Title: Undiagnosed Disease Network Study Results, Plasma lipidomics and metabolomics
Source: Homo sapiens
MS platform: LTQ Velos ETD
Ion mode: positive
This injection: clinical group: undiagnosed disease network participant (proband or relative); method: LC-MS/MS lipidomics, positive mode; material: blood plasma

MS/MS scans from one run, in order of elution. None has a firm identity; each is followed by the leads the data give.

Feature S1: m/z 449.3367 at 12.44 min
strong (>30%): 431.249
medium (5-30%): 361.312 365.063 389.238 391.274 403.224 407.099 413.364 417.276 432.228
Best ion formula, uncertain: C26H45N2O4+. A better scan would help confirm this. Some main peaks are unassigned, so the spectrum may be mixed.

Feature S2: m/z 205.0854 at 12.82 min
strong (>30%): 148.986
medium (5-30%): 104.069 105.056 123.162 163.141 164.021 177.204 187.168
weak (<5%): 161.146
Best ion formula, uncertain: C12H13O3+. A better scan would help confirm this. Some main peaks are unassigned, so the spectrum may be mixed.

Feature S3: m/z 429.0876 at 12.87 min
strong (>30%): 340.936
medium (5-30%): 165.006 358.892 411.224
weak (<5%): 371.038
Likely siloxane background ion. A better scan would help confirm this. Confidence 0.93.

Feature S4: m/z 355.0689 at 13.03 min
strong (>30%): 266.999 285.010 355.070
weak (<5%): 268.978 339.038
Likely siloxane background ion. Confidence 0.95.

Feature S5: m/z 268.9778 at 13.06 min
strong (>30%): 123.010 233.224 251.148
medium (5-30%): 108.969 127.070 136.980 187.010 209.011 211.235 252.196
Likely inorganic or metal-containing ion. A better scan would help confirm this. Confidence 0.78.

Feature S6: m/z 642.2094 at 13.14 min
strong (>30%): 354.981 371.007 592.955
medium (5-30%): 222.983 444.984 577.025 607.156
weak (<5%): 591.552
Likely siloxane background ion. A better scan would help confirm this. Confidence 0.93.

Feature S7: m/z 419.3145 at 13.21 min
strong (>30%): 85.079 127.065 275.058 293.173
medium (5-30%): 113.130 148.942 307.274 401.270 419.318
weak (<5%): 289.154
The ion is C26H43O4+. A better scan would help confirm this. Some main peaks are unassigned, so the spectrum may be mixed.

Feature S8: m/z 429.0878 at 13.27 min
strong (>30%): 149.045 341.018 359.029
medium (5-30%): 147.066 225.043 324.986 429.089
Likely siloxane background ion. Confidence 0.95.

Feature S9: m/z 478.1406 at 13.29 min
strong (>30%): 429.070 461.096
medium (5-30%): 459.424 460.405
Likely siloxane background ion. A better scan would help confirm this. Confidence 0.93.

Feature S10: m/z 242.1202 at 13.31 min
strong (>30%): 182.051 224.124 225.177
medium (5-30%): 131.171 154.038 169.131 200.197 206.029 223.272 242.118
Best ion formula, uncertain: C12H20NO2S+. A better scan would help confirm this. Some main peaks are unassigned, so the spectrum may be mixed.

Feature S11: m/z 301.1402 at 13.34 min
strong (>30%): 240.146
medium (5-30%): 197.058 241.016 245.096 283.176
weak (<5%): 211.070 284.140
The ion is C16H22NaO4+. This ion alone may not settle the call.

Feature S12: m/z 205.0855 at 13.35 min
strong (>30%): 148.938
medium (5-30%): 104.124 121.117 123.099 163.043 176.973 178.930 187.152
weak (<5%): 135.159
Best ion formula, uncertain: C12H13O3+. A better scan would help confirm this. Some main peaks are unassigned, so the spectrum may be mixed.

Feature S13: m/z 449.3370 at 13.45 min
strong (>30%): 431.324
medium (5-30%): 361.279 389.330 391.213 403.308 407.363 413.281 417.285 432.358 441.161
Best ion formula, uncertain: C26H45N2O4+. A better scan would help confirm this.

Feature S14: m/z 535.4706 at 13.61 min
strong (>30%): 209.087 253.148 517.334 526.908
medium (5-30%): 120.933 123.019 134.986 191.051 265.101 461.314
The ion is C34H63O4+. A better scan would help confirm this. Some main peaks are unassigned, so the spectrum may be mixed.

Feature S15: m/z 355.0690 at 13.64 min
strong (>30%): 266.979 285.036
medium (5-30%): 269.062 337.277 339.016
Likely siloxane background ion. A better scan would help confirm this. Confidence 0.93.

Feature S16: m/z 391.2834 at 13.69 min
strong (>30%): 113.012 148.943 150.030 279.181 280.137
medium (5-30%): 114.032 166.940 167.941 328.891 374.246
The ion is C24H39O4+. A better scan would help confirm this. Some main peaks are unassigned, so the spectrum may be mixed.

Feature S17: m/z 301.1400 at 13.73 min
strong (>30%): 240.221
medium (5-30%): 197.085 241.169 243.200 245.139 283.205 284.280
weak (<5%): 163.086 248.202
The ion is C16H22NaO4+. This ion alone may not settle the call.

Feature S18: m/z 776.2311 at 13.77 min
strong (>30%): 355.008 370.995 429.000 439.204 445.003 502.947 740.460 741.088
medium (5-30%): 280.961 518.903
Likely siloxane background ion. A better scan would help confirm this. Confidence 0.93.

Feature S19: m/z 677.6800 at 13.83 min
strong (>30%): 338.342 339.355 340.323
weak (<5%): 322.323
Best ion formula, uncertain: C44H87N2O2+. The selected precursor is its M+2 isotope peak.

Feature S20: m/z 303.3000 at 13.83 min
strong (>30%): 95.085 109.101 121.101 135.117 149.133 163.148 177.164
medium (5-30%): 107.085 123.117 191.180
Tentative formulas, best first: C17H39N2O2+, score 0.22. By mass alone: 95.085 C7H11+.

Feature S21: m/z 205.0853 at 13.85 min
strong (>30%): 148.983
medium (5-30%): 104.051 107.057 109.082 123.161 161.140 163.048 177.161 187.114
The ion is C12H13O3+. Possibly formed in the source. Some main peaks are unassigned, so the spectrum may be mixed.

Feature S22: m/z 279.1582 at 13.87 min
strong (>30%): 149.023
Ion C16H23O4+, likely [M+H]+ of C16H22O4; structure open. Likely class: Benzene and substituted derivatives. Confidence 0.77.
Peak formulas, by exact mass: m/z 149.023 C8H5O3+
Ranked candidates for C16H22O4 [M+H]+: Dibutyl phthalate, CCCCOC(=O)c1ccccc1C(=O)OCCCC: 0.27; Octyl hydrogen phthalate, CCCCCCCCOC(=O)c1ccccc1C(=O)O: 0.07; Diisobutyl phthalate, CC(C)COC(=O)c1ccccc1C(=O)OCC(C)C: 0.07; not listed: 0.59

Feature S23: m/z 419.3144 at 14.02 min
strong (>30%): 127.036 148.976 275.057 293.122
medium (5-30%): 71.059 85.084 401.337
The ion is C26H43O4+. A better scan would help confirm this. Some main peaks are unassigned, so the spectrum may be mixed.

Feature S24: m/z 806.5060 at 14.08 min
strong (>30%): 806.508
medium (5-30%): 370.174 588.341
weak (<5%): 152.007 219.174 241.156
Tentatively CC(C)Cc1cc(Cn2c(=O)n(Cc3cc(CC(C)C)c(O)c(C(C)(C)C)c3)c(=O)n(Cc3cc(CC(C)C)c(O)c(C(C)(C)C)c3)c2=O)cc(C(C)(C)C)c1O or a related isomer (C48H69N3O6, [M+Na]+). Likely class: Benzene and substituted derivatives. Confidence 0.51.
Peak formulas, by exact mass: m/z 806.508 precursor; m/z 370.174 C18H25N3NaO4+; m/z 241.156 C15H22NaO+; m/z 219.174 C15H23O+; m/z 152.007 C3H3N3NaO3+
Ranked candidates for C48H69N3O6 [M+Na]+: Irganox 3114, CC(C)(C)c1cc(Cn2c(=O)n(Cc3cc(C(C)(C)C)c(O)c(C(C)(C)C)c3)c(=O)n(Cc3cc(C(C)(C)C)c(O)c(C(C)(C)C)c3)c2=O)cc(C(C)(C)C)c1O: 0.30; CC(C)Cc1cc(Cn2c(=O)n(Cc3cc(CC(C)C)c(O)c(C(C)(C)C)c3)c(=O)n(Cc3cc(CC(C)C)c(O)c(C(C)(C)C)c3)c2=O)cc(C(C)(C)C)c1O: 0.03; not listed: 0.67

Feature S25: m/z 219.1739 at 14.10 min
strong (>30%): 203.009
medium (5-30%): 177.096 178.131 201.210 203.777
Best ion formula, uncertain: C15H23O+. A better scan would help confirm this. Some main peaks are unassigned, so the spectrum may be mixed.

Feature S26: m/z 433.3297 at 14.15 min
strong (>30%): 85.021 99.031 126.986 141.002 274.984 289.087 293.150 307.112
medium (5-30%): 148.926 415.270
Best ion formula, uncertain: C27H45O4+. A better scan would help confirm this. Some main peaks are unassigned, so the spectrum may be mixed.

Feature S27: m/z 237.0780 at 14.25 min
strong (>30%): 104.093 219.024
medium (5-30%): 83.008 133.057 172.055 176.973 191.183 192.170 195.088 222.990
Best ion formula, uncertain: C12H14ClN2O+. A better scan would help confirm this. Some main peaks are unassigned, so the spectrum may be mixed.

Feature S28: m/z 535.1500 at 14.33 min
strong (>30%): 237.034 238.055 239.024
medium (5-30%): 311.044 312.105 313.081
Tentative formulas, best first: C28H24FN2O8+, score 0.09.

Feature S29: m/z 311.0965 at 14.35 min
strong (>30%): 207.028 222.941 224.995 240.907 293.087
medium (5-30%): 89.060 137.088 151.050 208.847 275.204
Likely siloxane background ion. A better scan would help confirm this. Confidence 0.93.

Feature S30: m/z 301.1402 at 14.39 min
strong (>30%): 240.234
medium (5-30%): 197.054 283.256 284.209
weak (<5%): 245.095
Best ion formula, uncertain: C16H22NaO4+. A better scan would help confirm this.
